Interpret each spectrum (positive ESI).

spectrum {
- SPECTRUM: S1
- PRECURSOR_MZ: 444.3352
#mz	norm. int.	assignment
121.0607	211
133.0817	169
209.1257	184
217.1326	192
277.2211	169
315.1799	774	C16H27O6+
427.2687	169
427.3071	1000	C24H43O6+ (loss of NH3)
428.3114	372
444.3290	295	precursor
}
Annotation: [M+NH4]+ of C24H42O6, probably CC(C)(C)CC(C)(C)c1ccc(OCCOCCOCCOCCOCCO)cc1. Class: Benzene and substituted derivatives. This scan alone may not settle the call. Confidence 0.71. tR 11.0 min.
Ranked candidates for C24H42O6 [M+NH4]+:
- CC(C)(C)CC(C)(C)c1ccc(OCCOCCOCCOCCOCCO)cc1, p=0.71
- other, p=0.29

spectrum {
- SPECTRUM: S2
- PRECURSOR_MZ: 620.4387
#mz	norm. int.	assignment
89.0566	97
121.0604	59
133.0834	102
177.1142	35
233.1886	187
277.2172	134
278.2204	31
603.4097	239	C32H59O10+ (loss of NH3)
604.4142	39
620.4398	1000	precursor
}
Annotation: Tentatively Igepal CA, CC(C)(C)CC(C)(C)c1ccc(OCCOCCOCCOCCOCCOCCOCCOCCOCCO)cc1 (C32H58O10, [M+NH4]+). Class: Benzene and substituted derivatives. Confidence 0.56. tR 11.0 min.
Ranked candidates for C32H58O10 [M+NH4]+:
- Igepal CA, CC(C)(C)CC(C)(C)c1ccc(OCCOCCOCCOCCOCCOCCOCCOCCOCCO)cc1, p=0.56
- CCCCCCCCc1ccc(OCCOCCOCCOCCOCCOCCOCCOCCOCCO)cc1, p=0.13
- other, p=0.31

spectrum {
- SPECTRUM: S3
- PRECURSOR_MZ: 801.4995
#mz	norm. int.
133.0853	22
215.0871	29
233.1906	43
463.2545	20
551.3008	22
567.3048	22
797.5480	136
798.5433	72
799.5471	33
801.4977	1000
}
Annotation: Tentative composition C40H74NaO14+. Another ion of the same compound would help confirm this. tR 11.1 min.

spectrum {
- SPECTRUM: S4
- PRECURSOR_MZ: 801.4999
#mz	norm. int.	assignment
89.0588	27	C4H9O2+
233.1900	21
234.1927	21
243.1224	19	C12H19O5+
287.1444	32
331.1725	21
780.5225	39
797.5491	109
798.5553	52
801.4969	1000	precursor
}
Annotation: Tentative composition C40H74NaO14+. Another ion of the same compound would help confirm this. Confidence 0.73. tR 11.0 min.

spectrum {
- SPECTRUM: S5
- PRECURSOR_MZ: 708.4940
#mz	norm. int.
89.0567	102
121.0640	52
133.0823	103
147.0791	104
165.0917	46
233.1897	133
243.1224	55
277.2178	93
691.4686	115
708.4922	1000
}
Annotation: Composition C36H70NO12+; not identified further. This scan alone may not settle the call. tR 10.9 min.

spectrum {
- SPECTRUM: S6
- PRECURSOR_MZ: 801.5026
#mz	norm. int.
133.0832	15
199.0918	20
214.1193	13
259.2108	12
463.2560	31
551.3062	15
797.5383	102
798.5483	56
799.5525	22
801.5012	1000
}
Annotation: Tentative composition C40H74NaO14+. Another ion of the same compound would help confirm this. tR 11.0 min.

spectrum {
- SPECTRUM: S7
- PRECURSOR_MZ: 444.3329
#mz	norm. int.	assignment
121.0610	286
133.0843	228
165.0889	130
177.1138	121
209.1097	87
315.1835	718
316.1834	94
427.3070	1000	C24H43O6+ (loss of NH3)
428.3117	195
444.3336	481	precursor
}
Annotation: [M+NH4]+ of C24H42O6, probably CC(C)(C)CC(C)(C)c1ccc(OCCOCCOCCOCCOCCO)cc1. Class: Benzene and substituted derivatives. This scan alone may not settle the call. Confidence 0.72. tR 11.0 min.
Ranked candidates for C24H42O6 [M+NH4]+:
- CC(C)(C)CC(C)(C)c1ccc(OCCOCCOCCOCCOCCO)cc1, p=0.72
- other, p=0.28

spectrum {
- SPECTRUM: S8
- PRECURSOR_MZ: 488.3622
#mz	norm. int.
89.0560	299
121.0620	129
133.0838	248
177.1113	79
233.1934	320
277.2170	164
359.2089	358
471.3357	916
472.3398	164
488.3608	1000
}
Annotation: Composition C26H50NO7+; not identified further. This scan alone may not settle the call. tR 10.9 min.

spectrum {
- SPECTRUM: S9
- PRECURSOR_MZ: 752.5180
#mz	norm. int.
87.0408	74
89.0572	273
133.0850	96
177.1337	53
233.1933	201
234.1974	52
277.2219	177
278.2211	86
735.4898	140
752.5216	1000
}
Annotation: Neutral losses: NH3 to 735.4898. No confident formula. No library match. tR 10.9 min.

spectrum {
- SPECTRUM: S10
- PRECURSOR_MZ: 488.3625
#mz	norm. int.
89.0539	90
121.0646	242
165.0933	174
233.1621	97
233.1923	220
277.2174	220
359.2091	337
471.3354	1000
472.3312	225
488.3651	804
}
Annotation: Neutral losses: NH3 to 471.3354. No confident formula. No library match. tR 10.9 min.

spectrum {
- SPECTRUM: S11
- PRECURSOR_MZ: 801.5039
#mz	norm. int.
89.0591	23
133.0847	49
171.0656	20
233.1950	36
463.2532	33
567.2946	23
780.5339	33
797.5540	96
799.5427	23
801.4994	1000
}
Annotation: Tentative composition C40H74NaO14+. Another ion of the same compound would help confirm this. tR 11.0 min.

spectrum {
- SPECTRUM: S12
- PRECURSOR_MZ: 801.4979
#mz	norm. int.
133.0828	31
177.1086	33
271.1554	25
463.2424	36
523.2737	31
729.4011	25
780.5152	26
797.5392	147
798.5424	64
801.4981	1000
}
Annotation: Tentative composition C40H74NaO14+. Another ion of the same compound would help confirm this. tR 11.0 min.

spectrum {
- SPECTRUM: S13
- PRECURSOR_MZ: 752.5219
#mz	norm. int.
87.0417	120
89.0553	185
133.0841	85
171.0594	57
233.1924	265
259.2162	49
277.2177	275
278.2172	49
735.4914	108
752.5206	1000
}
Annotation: Tentative composition C38H74NO13+. This scan alone may not settle the call. tR 10.9 min.

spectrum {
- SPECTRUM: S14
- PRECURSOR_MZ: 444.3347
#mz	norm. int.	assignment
89.0586	200
90.0564	83
121.0617	267
133.0836	87
165.0907	118
315.1779	657	C16H27O6+
316.1870	87
427.3067	1000	C24H43O6+ (loss of NH3)
428.3126	174
444.3394	264
}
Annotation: Tentative composition C24H46NO6+. This scan alone may not settle the call. Confidence 0.80. tR 11.0 min.

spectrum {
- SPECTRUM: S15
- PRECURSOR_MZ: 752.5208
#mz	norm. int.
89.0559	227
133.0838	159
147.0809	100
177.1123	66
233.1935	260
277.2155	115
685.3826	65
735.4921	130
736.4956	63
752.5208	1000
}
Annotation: Composition C38H74NO13+; not identified further. This scan alone may not settle the call. tR 11.0 min.

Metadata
Instrument: maXis 4G
Run type: blank
Project: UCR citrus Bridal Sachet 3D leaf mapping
Tags: citrus, orange, HLB, greening, leaf
